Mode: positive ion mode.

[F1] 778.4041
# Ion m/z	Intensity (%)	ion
154.159	4	C10H20N+
314.206	2
508.214	3
552.242	7
553.242	3
619.324	2
621.300	3
622.301	2
665.327	13
666.330	6
734.389	4
735.388	2
739.310	3
778.408	100	C38H57N7NaO9+ (precursor)
Result: Ion formula probably C38H57N7NaO9+. Estimated probability 0.59. tR 487 s.

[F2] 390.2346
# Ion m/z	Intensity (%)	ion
105.069	8	C8H9+
120.080	31	C8H10N+
130.063	7	C9H8N+
132.080	54	C9H10N+
133.083	5
136.973	7
188.143	100	C13H18N+
189.147	11
231.150	12	C14H19N2O+
245.164	23	C15H21N2O+
273.159	15	C16H21N2O2+
277.155	59
278.158	10
390.240	8	C21H32N3O4+ (precursor)
Result: Ion formula probably C21H32N3O4+. Estimated probability 0.78. tR 394 s.

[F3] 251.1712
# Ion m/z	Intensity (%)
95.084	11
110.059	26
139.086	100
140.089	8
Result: Tentative formulas, best first: C14H23N2O2+, score 0.17. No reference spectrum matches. tR 410 s.

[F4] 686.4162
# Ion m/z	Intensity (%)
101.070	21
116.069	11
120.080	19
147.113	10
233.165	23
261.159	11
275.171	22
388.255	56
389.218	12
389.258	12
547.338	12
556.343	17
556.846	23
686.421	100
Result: Low-mass fragments fit 116.069 C5H10NO2+, 101.070 C4H9N2O+. No confident formula. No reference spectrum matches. tR 400 s.

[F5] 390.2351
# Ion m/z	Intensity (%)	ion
105.069	8	C8H9+
120.080	28	C8H10N+
130.064	6	C9H8N+
132.080	61	C9H10N+
133.083	5
136.974	8
188.143	100	C13H18N+
189.147	9
231.149	13	C14H19N2O+
245.165	18	C15H21N2O+
273.160	13	C16H21N2O2+
277.155	54
278.159	9
390.238	11	C21H32N3O4+ (precursor)
Result: Ion formula probably C21H32N3O4+. Estimated probability 0.78. tR 416 s.

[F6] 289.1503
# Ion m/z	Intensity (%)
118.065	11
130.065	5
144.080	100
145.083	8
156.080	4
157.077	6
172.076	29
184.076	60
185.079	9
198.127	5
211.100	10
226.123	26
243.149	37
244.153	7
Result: Tentative formulas, best first: C16H21N2O3+, score 0.54. The first would be C16H20N2O3 as [M+H]+. Under C16H21N2O3+: assigned ions: 243.149 C15H19N2O+, 226.123 C15H16NO+, 198.127 C14H16N+, 184.076 C12H10NO+, 172.076 C11H10NO+, 157.077 C10H9N2+, 156.080 C11H10N+, 144.080 C10H10N+, 130.065 C9H8N+, 118.065 C8H8N+. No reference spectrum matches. tR 398 s.

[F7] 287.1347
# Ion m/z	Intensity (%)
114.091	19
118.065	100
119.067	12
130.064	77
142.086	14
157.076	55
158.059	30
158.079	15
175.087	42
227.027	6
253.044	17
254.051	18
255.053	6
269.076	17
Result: Tentative formulas, best first: C16H19N2O3+, score 0.11. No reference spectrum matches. tR 481 s.

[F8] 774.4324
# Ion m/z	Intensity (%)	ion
130.064	26	C9H8N+
144.065	9	C6H10NO3+
159.092	35	C10H11N2+
270.123	15
296.124	21
312.134	19
330.145	10
413.182	100
414.185	24
431.192	32
512.250	75
513.253	19
530.260	25	C26H36N5O7+
643.344	7
Result: Likely formula C38H59N7O10 ([M+H]+, ion C38H60N7O10+). Estimated probability 0.80. tR 448 s.

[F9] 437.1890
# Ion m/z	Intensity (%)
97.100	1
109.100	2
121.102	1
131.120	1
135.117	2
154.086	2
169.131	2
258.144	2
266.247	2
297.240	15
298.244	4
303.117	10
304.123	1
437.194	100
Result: Composition C24H30NaO6+; not identified further. A better scan would help confirm this. tR 562 s.

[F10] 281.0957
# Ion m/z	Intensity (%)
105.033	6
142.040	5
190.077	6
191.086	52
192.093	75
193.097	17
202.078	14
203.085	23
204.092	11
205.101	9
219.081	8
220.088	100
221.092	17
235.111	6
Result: Likely calcium adduct ion: CaC14H22OCl+. Estimated probability 0.53. tR 401 s.

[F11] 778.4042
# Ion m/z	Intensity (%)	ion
154.157	1	C10H20N+
314.207	1
508.218	2
552.244	4
553.248	1
619.323	2
620.328	2
621.298	3
653.359	1
665.326	10
666.331	4
734.383	3
735.385	2
778.408	100	C38H57N7NaO9+ (precursor)
Result: Ion formula probably C38H57N7NaO9+. Estimated probability 0.59. tR 490 s.

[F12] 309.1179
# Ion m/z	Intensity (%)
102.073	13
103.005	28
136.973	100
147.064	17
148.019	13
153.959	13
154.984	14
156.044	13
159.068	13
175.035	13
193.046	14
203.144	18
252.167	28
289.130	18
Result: Mass differences fit C6H10O5 to 147.064. No confident formula. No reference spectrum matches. tR 476 s.

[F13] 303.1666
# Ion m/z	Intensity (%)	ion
144.080	100	C10H10N+
145.084	8
170.096	5	C12H12N+
172.076	40	C11H10NO+
173.107	7	C11H13N2+
184.076	11	C12H10NO+
197.083	17
198.091	26	C13H12NO+
201.102	26	C12H13N2O+
215.118	6	C13H15N2O+ loss of C4H8O2
240.139	36	C16H18NO+ loss of CH5NO2
241.142	6
257.165	62	C16H21N2O+ loss of CH2O2
258.168	10
Result: Ion formula probably C17H23N2O3+. Estimated probability 0.77. tR 443 s.

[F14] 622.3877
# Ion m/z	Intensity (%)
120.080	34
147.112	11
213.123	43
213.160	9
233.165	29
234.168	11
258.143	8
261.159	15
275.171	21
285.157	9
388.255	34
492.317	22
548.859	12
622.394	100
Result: No confident formula. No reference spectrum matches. tR 410 s.

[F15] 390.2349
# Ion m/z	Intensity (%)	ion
105.069	7	C8H9+
120.080	33	C8H10N+
132.080	62	C9H10N+
136.974	14
149.023	6	C8H5O3+
188.143	100	C13H18N+
189.146	20
217.170	6	C14H21N2+
231.149	17	C14H19N2O+
245.164	14	C15H21N2O+
273.160	12	C16H21N2O2+
277.155	64
278.158	9
390.239	7	C21H32N3O4+ (precursor)
Result: Ion formula probably C21H32N3O4+. Estimated probability 0.78. tR 417 s.

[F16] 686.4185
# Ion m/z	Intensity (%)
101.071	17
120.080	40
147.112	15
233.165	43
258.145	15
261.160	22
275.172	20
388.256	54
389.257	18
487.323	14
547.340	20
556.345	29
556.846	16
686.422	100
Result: Low-mass fragments fit 101.071 C4H9N2O+. No confident formula. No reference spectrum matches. tR 397 s.

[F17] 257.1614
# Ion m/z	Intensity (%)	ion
101.950	16
112.038	7
134.956	29
136.076	9	C8H10NO+
143.073	10
144.042	11	C9H6NO+
144.080	100	C10H10N+
166.995	8
169.079	9
184.077	7
197.084	12
198.091	10	C13H12NO+ loss of C3H9N
202.909	8
240.139	14	C16H18NO+ loss of NH3
Result: Ion formula probably C16H21N2O+. Estimated probability 0.56. tR 443 s.
Structure candidates for C16H20N2O [M+H]+, most likely first: 22% N-[2-(1H-indol-3-yl)ethyl]hex-5-enamide, C=CCCCC(=O)NCCc1c[nH]c2ccccc12; 5% N-[2-(1H-indol-3-yl)ethyl]-4-methylpent-2-enamide, CC(C)C=CC(=O)NCCc1c[nH]c2ccccc12; 73% other

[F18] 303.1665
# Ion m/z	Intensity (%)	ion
130.065	5	C9H8N+
144.081	100	C10H10N+
145.084	10
159.091	7	C10H11N2+
172.076	37	C11H10NO+
173.079	5
173.107	6	C11H13N2+
184.075	15	C12H10NO+
197.083	19
198.091	31	C13H12NO+
201.103	23	C12H13N2O+
240.139	38	C16H18NO+ loss of CH5NO2
257.165	66	C16H21N2O+ loss of CH2O2
258.168	8
Result: Ion formula probably C17H23N2O3+. Estimated probability 0.77. tR 442 s.

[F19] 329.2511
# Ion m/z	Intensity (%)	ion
112.086	32	C5H10N3+
114.102	10	C5H12N3+
115.084	11	C5H11N2O+
116.070	82	C5H10NO2+
117.074	11
130.097	26	C5H12N3O+
143.060	10	C9H7N2+
148.021	9
158.093	82	C6H12N3O2+
175.118	45	C6H15N4O2+
234.149	18
270.206	39	C15H28NO3+ loss of CH5N3
312.225	31	C16H30N3O3+ loss of NH3
329.254	100	C16H33N4O3+ (precursor)
Result: [M+H]+ of C16H32N4O3; a weak lead is C10:0 N-Acyl Arginine, CCCCCCCCCC(=O)NC(CCCNC(=N)N)C(=O)O or something close to it. The candidate was generated in silico. Class: Carboxylic acids and derivatives. Estimated probability 0.75. tR 418 s.
Structure candidates for C16H32N4O3 [M+H]+, most likely first: 75% C10:0 N-Acyl Arginine, CCCCCCCCCC(=O)NC(CCCNC(=N)N)C(=O)O (in silico); 25% other

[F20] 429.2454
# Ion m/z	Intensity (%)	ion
130.065	11	C9H8N+
132.080	13	C9H10N+
144.080	22	C10H10N+
157.077	11	C10H9N2+
158.083	84
171.092	46	C11H11N2+
199.087	11	C12H11N2O+
227.154	100	C15H19N2+
228.157	15
298.176	82
299.178	17
312.171	12	C18H22N3O2+
316.166	54
429.249	13	C23H33N4O4+ (precursor)
Result: Likely formula C23H32N4O4 ([M+H]+, ion C23H33N4O4+). Estimated probability 0.83. tR 394 s.

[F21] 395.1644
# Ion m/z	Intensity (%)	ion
109.024	1	C4H6NaO2+
119.084	2
149.024	2	C8H5O3+
175.033	1
195.063	17
196.065	2
223.094	13
224.095	1
281.100	11
282.102	2
309.131	24
310.137	3
393.298	1
395.168	100	C18H28NaO8+ (precursor)
Result: Likely formula C18H28O8 ([M+Na]+, ion C18H28NaO8+). Class: Carboxylic acids and derivatives. Estimated probability 0.81. tR 537 s.
Structure candidates for C18H28O8 [M+Na]+, most likely first: 15% CC1CCCC(=O)OC(C)CC(=O)OC(C)CC(=O)OC(C)CC(=O)O1 (in silico); 85% other

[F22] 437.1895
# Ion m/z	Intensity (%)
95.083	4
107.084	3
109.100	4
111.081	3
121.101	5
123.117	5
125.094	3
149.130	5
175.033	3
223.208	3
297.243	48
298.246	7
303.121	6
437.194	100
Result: Ion formula probably C24H30NaO6+. A better scan would help confirm this. tR 560 s.

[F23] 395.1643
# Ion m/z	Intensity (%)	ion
149.024	2	C8H5O3+
175.033	1
195.062	15
209.077	1	C9H14NaO4+
223.095	14
224.100	1
281.098	11
295.115	2
309.131	24
309.234	2
310.133	3
395.168	100	C18H28NaO8+ (precursor)
Result: Likely formula C18H28O8 ([M+Na]+, ion C18H28NaO8+). Class: Carboxylic acids and derivatives. Estimated probability 0.82. tR 537 s.
Structure candidates for C18H28O8 [M+Na]+, most likely first: 15% CC1CCCC(=O)OC(C)CC(=O)OC(C)CC(=O)OC(C)CC(=O)O1 (in silico); 85% other

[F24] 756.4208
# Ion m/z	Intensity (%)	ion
130.064	30	C9H8N+
159.092	100	C10H11N2+
173.128	21	C8H17N2O2+
201.124	29
245.186	84
270.124	33
312.134	70
369.193	27
370.232	30
395.171	37
413.182	40
445.301	28
512.250	34	C26H34N5O6+
756.425	21	C38H58N7O9+ (precursor)
Result: [M+H]+ of C38H57N7O9; a weak lead is CCC(C)C1NC(=O)C(C(C)C)NC(=O)C(C(C)O)NC(=O)C(Cc2c[nH]c3ccccc23)NC(=O)C(NC(C)=O)C(C)OC(=O)C(CC(C)C)NC1=O or something close to it. Class: Peptidomimetics. Estimated probability 0.52. tR 489 s.
Structure candidates for C38H57N7O9 [M+H]+, most likely first: 38% CCC(C)C1NC(=O)C(C(C)C)NC(=O)C(C(C)O)NC(=O)C(Cc2c[nH]c3ccccc23)NC(=O)C(NC(C)=O)C(C)OC(=O)C(CC(C)C)NC1=O; 62% other

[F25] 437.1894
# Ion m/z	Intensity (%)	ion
95.085	2	C7H11+
97.100	2	C7H13+
107.085	2	C8H11+
109.100	3	C8H13+
129.097	2
143.119	2
203.178	2
220.089	2
258.144	2
288.149	2
297.242	12
298.245	6
303.121	10
437.194	100	C24H30NaO6+ (precursor)
Result: Likely formula C24H30O6 ([M+Na]+, ion C24H30NaO6+). A better scan would help confirm this. Estimated probability 0.85. tR 561 s.
Structure candidates for C24H30O6 [M+Na]+, most likely first: 19% Dimethyldibenzylidene sorbitol, Cc1ccc(C2OC3COC(c4ccc(C)c(C)c4)OC3C(C(O)CO)O2)cc1C; 4% CCc1ccc(C2OC3COC(c4ccc(CC)cc4)OC3C(C(O)CO)O2)cc1; 4% Cc1ccc(C2OC3COC(c4ccc(C)cc4C)OC3C(C(O)CO)O2)c(C)c1; 3% Cc1ccc(C2OCC(C3OC(c4ccc(C)c(C)c4)OC3C(O)CO)O2)cc1C; 70% other

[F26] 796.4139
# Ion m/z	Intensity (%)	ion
159.092	2	C10H11N2+
413.182	5
512.250	2
524.248	2
570.253	5
571.256	2
637.330	3
639.313	2
665.327	2
683.336	18
684.340	5
752.391	3
778.411	2	C38H57N7NaO9+ loss of H2O
796.418	100	C38H59N7NaO10+ (precursor)
Result: Likely formula C38H59N7O10 ([M+Na]+, ion C38H59N7NaO10+). Another ion of the same compound would help confirm this. Estimated probability 0.75. tR 446 s.

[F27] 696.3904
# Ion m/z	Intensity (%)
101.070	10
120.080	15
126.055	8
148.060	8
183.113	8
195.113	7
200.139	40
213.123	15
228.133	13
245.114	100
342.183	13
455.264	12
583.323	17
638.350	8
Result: Low-mass fragments fit 101.070 C4H9N2O+. Tentative formulas, best first: C32H54N7O10+, score 0.13. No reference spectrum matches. tR 407 s.

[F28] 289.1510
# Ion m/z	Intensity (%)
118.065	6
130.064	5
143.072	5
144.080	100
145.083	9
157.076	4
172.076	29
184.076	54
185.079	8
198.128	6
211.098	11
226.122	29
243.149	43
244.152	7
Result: Tentative formulas, best first: C16H21N2O3+, score 0.71. The first would be C16H20N2O3 as [M+H]+. Under C16H21N2O3+: main product ions: 243.149 C15H19N2O+, 226.122 C15H16NO+, 198.128 C14H16N+, 184.076 C12H10NO+, 172.076 C11H10NO+, 157.076 C10H9N2+, 144.080 C10H10N+, 130.064 C9H8N+, 118.065 C8H8N+. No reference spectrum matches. tR 398 s.

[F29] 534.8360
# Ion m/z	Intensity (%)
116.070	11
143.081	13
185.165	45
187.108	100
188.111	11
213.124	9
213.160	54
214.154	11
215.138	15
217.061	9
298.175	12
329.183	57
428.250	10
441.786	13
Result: Low-mass fragments fit 116.070 C5H10NO2+. No confident formula. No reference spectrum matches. tR 418 s.

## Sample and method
Species: Photorhabdus or Xenorhabdus
MS platform: impact
Preparation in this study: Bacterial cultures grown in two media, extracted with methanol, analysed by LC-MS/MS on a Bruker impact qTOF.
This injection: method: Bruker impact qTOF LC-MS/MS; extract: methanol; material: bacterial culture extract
Title: PhotoXeno Thai screen
Keywords: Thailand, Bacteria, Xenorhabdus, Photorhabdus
